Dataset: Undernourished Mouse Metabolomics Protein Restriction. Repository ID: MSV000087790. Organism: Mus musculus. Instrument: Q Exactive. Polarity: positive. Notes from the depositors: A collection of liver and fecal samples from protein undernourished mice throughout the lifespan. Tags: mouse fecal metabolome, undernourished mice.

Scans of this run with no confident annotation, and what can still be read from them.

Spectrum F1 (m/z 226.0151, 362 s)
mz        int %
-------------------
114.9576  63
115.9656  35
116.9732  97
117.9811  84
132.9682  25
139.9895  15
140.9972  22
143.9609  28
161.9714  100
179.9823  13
Likely inorganic or metal-containing ion.

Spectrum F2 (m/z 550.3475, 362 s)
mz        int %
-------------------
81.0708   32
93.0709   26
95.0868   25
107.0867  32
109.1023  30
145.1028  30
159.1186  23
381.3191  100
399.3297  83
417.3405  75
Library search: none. No formula scored well. By mass alone: 109.1023 C8H13+, 107.0867 C8H11+, 93.0709 C7H9+, 81.0708 C6H9+.

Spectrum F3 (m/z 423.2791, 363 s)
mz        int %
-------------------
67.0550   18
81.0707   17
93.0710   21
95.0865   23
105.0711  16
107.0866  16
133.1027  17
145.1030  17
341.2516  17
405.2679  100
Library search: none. No formula scored well. Losses from the precursor: H2O to 405.2679. By mass alone: 107.0866 C8H11+, 95.0865 C7H11+, 93.0710 C7H9+, 81.0707 C6H9+, 67.0550 C5H7+.

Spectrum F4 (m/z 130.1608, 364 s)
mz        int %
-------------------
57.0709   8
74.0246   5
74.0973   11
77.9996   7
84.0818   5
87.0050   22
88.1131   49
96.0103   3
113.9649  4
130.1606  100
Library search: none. No formula scored well. Losses from the precursor: C3H6 to 88.1131, C4H8 to 74.0973. By mass alone: 88.1131 C5H14N+, 74.0973 C4H12N+, 57.0709 C4H9+.

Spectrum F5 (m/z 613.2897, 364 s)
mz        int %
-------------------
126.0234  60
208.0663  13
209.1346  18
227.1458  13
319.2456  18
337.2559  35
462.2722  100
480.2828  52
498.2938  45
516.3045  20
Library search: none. No formula scored well.

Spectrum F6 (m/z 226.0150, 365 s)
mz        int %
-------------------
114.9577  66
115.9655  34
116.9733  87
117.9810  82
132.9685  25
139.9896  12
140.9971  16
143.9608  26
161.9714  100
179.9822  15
Likely inorganic or metal-containing ion.

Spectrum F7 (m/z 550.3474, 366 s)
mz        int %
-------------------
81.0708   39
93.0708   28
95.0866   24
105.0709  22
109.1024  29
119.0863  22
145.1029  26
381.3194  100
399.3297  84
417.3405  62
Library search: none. No formula scored well. By mass alone: 119.0863 C9H11+, 105.0709 C8H9+, 95.0866 C7H11+, 93.0708 C7H9+, 81.0708 C6H9+.

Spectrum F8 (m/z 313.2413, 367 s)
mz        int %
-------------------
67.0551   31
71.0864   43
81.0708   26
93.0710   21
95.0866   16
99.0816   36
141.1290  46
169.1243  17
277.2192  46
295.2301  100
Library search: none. No formula scored well. Losses from the precursor: H2O to 295.2301, 2 H2O to 277.2192. By mass alone: 99.0816 C6H11O+, 95.0866 C7H11+, 93.0710 C7H9+, 81.0708 C6H9+, 71.0864 C5H11+, 67.0551 C5H7+.

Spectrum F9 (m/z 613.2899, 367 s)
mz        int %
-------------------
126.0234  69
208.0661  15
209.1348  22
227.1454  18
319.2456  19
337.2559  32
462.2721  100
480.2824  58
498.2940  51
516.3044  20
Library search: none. No formula scored well.

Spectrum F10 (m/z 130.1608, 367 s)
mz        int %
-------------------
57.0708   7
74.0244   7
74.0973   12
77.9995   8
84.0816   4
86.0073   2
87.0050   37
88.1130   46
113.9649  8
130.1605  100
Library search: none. No formula scored well. Losses from the precursor: C3H6 to 88.1130, C4H8 to 74.0973. By mass alone: 88.1130 C5H14N+, 74.0973 C4H12N+, 57.0708 C4H9+.

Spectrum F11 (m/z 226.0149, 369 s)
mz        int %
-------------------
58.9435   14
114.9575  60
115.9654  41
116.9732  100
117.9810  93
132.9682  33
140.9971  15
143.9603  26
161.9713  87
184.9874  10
Likely inorganic or metal-containing ion.

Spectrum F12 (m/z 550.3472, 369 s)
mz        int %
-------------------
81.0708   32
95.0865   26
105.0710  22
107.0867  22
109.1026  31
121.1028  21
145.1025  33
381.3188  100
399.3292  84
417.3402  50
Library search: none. No formula scored well. By mass alone: 107.0867 C8H11+, 105.0710 C8H9+, 95.0865 C7H11+, 81.0708 C6H9+.

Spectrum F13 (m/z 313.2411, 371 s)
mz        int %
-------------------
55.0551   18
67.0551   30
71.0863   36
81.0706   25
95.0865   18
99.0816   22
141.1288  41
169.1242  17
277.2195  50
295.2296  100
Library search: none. No formula scored well. Losses from the precursor: H2O to 295.2296, 2 H2O to 277.2195. By mass alone: 99.0816 C6H11O+, 95.0865 C7H11+, 81.0706 C6H9+, 71.0863 C5H11+, 67.0551 C5H7+, 55.0551 C4H7+.

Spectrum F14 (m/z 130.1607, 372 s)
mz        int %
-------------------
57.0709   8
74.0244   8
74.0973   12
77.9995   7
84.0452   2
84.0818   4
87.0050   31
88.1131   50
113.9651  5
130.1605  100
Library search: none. No formula scored well. Losses from the precursor: C3H6 to 88.1131, C4H8 to 74.0973. By mass alone: 88.1131 C5H14N+, 74.0973 C4H12N+, 57.0709 C4H9+.

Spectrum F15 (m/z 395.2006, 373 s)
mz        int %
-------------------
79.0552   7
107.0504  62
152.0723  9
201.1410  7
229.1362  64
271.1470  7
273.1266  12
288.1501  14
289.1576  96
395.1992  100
Ion formula probably C20H31N2O4S+.
Assigned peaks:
- 79.0552 = C6H7+
- 201.1410 = C10H21N2S+
- 229.1362 = C11H21N2OS+
- 271.1470 = C13H23N2O2S+
- 273.1266 = C12H21N2O3S+
- 289.1576 = C13H25N2O3S+
- 395.1992 = C20H31N2O4S+ (precursor)

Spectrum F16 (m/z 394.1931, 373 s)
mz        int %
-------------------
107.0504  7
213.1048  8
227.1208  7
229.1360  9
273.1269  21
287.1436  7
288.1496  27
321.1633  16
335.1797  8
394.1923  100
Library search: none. No formula scored well.

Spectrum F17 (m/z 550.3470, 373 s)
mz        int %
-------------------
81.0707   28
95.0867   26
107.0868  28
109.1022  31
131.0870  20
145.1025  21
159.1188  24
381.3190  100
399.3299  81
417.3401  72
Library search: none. No formula scored well. By mass alone: 109.1022 C8H13+, 95.0867 C7H11+, 81.0707 C6H9+.

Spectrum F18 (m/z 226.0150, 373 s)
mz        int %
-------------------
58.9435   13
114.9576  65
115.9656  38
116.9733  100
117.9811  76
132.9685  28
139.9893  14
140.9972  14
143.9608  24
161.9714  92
Likely inorganic or metal-containing ion.

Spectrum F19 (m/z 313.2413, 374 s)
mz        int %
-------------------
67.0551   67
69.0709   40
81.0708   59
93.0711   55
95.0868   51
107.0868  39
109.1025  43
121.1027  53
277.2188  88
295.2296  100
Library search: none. No formula scored well. Losses from the precursor: H2O to 295.2296, 2 H2O to 277.2188. By mass alone: 93.0711 C7H9+, 81.0708 C6H9+, 69.0709 C5H9+, 67.0551 C5H7+.

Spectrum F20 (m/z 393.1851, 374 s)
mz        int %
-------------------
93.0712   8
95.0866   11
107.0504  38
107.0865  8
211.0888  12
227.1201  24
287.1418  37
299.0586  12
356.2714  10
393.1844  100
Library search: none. No formula scored well. By mass alone: 107.0865 C8H11+, 95.0866 C7H11+.

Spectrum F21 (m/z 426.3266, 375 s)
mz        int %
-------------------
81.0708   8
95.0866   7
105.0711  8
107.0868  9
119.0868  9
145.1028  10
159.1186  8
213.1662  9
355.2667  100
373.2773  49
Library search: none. No formula scored well. By mass alone: 105.0711 C8H9+, 95.0866 C7H11+, 81.0708 C6H9+.

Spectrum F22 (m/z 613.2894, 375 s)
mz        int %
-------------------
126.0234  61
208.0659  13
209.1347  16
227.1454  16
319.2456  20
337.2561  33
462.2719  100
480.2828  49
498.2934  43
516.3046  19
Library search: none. No formula scored well.

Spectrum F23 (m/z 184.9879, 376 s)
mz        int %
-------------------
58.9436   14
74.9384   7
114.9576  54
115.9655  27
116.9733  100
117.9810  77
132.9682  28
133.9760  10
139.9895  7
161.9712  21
Likely inorganic or metal-containing ion.

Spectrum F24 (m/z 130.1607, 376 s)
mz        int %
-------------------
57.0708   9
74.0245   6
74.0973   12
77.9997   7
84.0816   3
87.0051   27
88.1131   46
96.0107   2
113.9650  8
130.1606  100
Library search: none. No formula scored well. Losses from the precursor: C3H6 to 88.1131, C4H8 to 74.0973. By mass alone: 88.1131 C5H14N+, 74.0973 C4H12N+, 57.0708 C4H9+.

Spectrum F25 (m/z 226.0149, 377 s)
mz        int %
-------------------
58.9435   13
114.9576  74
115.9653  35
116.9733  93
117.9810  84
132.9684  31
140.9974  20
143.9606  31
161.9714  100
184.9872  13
Likely inorganic or metal-containing ion.

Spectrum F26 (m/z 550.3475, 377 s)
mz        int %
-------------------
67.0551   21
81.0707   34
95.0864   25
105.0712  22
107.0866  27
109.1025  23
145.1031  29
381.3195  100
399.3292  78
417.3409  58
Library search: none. No formula scored well. By mass alone: 107.0866 C8H11+, 95.0864 C7H11+, 81.0707 C6H9+, 67.0551 C5H7+.

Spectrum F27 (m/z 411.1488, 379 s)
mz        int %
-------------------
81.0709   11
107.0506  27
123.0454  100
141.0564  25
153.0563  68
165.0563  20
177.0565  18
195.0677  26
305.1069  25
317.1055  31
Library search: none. Tentative formulas, best first: C21H23N4O3S+ (score 0.16, explains 94%). By mass alone: 81.0709 C6H9+.

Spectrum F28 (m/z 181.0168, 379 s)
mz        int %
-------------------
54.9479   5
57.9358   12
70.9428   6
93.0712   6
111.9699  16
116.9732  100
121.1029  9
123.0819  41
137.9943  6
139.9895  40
Likely inorganic or metal-containing ion.

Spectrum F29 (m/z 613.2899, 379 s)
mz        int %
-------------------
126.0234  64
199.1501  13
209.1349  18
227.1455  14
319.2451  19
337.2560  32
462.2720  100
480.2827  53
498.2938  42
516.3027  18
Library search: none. No formula scored well.

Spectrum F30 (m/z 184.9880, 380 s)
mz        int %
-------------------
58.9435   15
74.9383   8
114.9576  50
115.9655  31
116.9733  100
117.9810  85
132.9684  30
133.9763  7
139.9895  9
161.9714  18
Likely inorganic or metal-containing ion.

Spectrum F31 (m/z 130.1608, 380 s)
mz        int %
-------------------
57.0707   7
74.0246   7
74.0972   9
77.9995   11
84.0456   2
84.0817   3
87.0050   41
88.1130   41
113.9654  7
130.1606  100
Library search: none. No formula scored well. Losses from the precursor: C3H6 to 88.1130, C4H8 to 74.0972. By mass alone: 88.1130 C5H14N+, 74.0972 C4H12N+, 57.0707 C4H9+.

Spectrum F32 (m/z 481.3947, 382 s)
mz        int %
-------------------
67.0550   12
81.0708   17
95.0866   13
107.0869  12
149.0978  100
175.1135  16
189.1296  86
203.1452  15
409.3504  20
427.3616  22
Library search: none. No formula scored well. Losses from the precursor: 3 H2O to 427.3616. By mass alone: 95.0866 C7H11+, 81.0708 C6H9+, 67.0550 C5H7+.

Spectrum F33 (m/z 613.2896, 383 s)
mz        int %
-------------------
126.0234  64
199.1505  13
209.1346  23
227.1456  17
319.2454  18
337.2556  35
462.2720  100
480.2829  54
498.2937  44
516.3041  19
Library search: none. No formula scored well.

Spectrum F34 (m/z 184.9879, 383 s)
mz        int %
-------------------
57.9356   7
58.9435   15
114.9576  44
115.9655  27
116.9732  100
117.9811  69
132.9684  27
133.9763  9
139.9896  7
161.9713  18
Likely inorganic or metal-containing ion.
